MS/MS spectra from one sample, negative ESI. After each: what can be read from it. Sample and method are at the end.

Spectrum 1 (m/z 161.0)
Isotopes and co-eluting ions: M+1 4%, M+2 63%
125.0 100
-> Ion formula probably C6H3Cl2O-. May be an in-source fragment. Retention time: 52.4 min. Energy setting: 35.

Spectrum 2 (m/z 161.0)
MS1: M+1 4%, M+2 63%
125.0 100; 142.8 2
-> Ion formula probably C6H3Cl2O-. May be an in-source fragment. Retention time: 52.2 min. Energy setting: 35.

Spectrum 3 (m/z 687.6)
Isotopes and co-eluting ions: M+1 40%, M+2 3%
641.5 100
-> Likely inorganic or metal-containing ion. A better scan would help confirm this. Confidence 0.78. Retention time: 52.3 min. Energy setting: 35.

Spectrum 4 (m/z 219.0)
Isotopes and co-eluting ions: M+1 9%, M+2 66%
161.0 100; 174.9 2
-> Ion formula probably C8H5Cl2O3-. Retention time: 52.4 min. Energy setting: 35.

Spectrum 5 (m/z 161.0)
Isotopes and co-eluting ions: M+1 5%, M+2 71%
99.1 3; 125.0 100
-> Ion formula probably C6H3Cl2O-. May be an in-source fragment. Retention time: 52.1 min. Energy setting: 35.

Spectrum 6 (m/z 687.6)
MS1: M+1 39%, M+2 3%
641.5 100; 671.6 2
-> Likely inorganic or metal-containing ion. A better scan would help confirm this. Confidence 0.78. Retention time: 52.2 min. Energy setting: 35.

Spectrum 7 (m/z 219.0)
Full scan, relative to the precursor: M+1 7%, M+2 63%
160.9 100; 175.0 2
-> Ion formula probably C8H5Cl2O3-. Retention time: 52.4 min. Energy setting: 35.

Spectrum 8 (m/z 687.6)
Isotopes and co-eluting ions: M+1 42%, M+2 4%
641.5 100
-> Likely inorganic or metal-containing ion. A better scan would help confirm this. Confidence 0.78. Retention time: 52.4 min. Energy setting: 35.

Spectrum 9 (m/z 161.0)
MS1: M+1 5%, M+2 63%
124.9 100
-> Ion formula probably C6H3Cl2O-. May be an in-source fragment. Retention time: 52.4 min. Energy setting: 35.

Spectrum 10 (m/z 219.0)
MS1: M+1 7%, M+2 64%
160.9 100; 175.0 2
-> Ion formula probably C8H5Cl2O3-. A better scan would help confirm this. Retention time: 52.4 min. Energy setting: 35.

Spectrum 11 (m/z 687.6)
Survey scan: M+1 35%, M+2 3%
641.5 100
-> Likely inorganic or metal-containing ion. A better scan would help confirm this. Confidence 0.78. Retention time: 52.3 min. Energy setting: 35.

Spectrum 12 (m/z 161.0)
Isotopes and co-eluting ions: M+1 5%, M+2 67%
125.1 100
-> Ion formula probably C6H3Cl2O-. May be an in-source fragment. Retention time: 52.2 min. Energy setting: 35.

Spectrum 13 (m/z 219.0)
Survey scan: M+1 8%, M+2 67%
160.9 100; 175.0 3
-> The ion is C8H5Cl2O3-. A better scan would help confirm this. Retention time: 52.3 min. Energy setting: 35.

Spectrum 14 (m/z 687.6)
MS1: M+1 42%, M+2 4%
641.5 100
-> Likely inorganic or metal-containing ion. A better scan would help confirm this. Confidence 0.78. Retention time: 52.4 min. Energy setting: 35.

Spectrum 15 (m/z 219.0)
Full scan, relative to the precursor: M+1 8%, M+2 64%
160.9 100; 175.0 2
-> Ion formula probably C8H5Cl2O3-. A better scan would help confirm this. Retention time: 52.2 min. Energy setting: 35.

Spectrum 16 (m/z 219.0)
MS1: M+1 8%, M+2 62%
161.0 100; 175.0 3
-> Ion formula probably C8H5Cl2O3-. Retention time: 52.2 min. Energy setting: 35.

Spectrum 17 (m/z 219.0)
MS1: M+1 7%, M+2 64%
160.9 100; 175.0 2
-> Ion formula probably C8H5Cl2O3-. A better scan would help confirm this. Retention time: 52.3 min. Energy setting: 35.

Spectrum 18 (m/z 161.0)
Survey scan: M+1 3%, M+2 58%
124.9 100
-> Ion formula probably C6H3Cl2O-. May be an in-source fragment. Retention time: 52.3 min. Energy setting: 35.

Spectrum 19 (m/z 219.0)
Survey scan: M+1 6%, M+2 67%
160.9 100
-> The ion is C8H5Cl2O3-. A better scan would help confirm this. Retention time: 52.2 min. Energy setting: 35.

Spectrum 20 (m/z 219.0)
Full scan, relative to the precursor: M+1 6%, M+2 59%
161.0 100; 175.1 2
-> Ion formula probably C8H5Cl2O3-. Retention time: 52.2 min. Energy setting: 35.

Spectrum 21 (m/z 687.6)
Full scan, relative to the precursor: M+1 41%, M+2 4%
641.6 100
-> Likely inorganic or metal-containing ion. A better scan would help confirm this. Confidence 0.78. Retention time: 52.4 min. Energy setting: 35.

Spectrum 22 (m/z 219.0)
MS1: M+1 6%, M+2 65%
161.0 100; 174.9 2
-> Tentatively 2,4-Dichlorophenoxyacetic acid, O=C(O)COc1ccc(Cl)cc1Cl (C8H6Cl2O3, [M-H]-). Class: Benzene and substituted derivatives. A better scan would help confirm this. Confidence 0.65. Retention time: 52.3 min. Energy setting: 35.
Structure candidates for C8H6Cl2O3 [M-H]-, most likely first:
  0.65 2,4-Dichlorophenoxyacetic acid, O=C(O)COc1ccc(Cl)cc1Cl
  0.35 not listed

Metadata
Listed for the study as a whole: Jatropha curcas, blank sample
Instrument: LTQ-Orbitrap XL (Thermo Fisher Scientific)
Sample metadata: dev stage: stage 1 (female flower-buds); isolate: KDRI2022_SE15_JC0001; tissue: fruit; organism: Jatropha curcas
Project: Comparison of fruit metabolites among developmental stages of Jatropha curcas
